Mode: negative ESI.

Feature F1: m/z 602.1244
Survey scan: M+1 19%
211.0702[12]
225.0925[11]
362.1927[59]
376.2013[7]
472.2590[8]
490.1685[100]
Candidate ion formulas, none certain: C20H33N3O12PS2-, score 0.30. It comes off at 27.0 min. CE 35.

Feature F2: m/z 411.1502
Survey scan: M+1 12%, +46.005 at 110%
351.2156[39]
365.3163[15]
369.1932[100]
Ion formula probably C16H27O12-. Another ion of the same compound would help confirm this. Some main peaks are unassigned, so the spectrum may be mixed. It comes off at 27.1 min. CE 35.

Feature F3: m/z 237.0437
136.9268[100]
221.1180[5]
Reads as inorganic or metal-containing ion. Confidence 0.65. It comes off at 27.2 min. CE 35.

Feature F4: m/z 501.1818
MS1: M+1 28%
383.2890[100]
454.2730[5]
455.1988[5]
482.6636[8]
Ion formula probably C19H33O15-. Another ion of the same compound would help confirm this. Some main peaks are unassigned, so the spectrum may be mixed. It comes off at 27.4 min. CE 35.

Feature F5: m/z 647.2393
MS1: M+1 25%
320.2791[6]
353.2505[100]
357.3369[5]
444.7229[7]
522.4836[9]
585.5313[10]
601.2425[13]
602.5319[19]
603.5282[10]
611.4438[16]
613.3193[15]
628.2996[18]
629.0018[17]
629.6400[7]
Ion formula probably C25H43O19-. It comes off at 27.5 min. CE 35.

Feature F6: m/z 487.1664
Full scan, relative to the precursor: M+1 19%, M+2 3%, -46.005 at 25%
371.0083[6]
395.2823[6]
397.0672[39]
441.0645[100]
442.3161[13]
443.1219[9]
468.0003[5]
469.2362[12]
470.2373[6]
Ion formula probably C18H31O15-. Another ion of the same compound would help confirm this. Some main peaks are unassigned, so the spectrum may be mixed. It comes off at 27.6 min. CE 35.

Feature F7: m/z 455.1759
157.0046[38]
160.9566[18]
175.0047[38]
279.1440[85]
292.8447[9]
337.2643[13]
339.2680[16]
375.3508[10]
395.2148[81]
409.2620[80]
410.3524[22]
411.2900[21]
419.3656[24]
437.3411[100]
Ion formula probably C18H31O13-. Another ion of the same compound would help confirm this. Some main peaks are unassigned, so the spectrum may be mixed. The spectrum may be mixed. It comes off at 28.4 min. CE 35.

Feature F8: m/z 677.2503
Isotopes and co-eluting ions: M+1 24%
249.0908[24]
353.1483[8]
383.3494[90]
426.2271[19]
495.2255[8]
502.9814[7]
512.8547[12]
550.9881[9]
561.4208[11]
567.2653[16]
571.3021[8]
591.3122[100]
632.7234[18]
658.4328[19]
Ion formula probably C26H45O20-. Some main peaks are unassigned, so the spectrum may be mixed. It comes off at 28.5 min. CE 35.

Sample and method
Listed for the study as a whole: Petroselinum crispum, blank sample
MS platform: LTQ-FT (Thermo Fisher Scientific)
This injection: treatment: cultivation shelf grown; cultivar: Paramount; organism: Petroselinum crispum
Study: LC-MS analysis of parsley
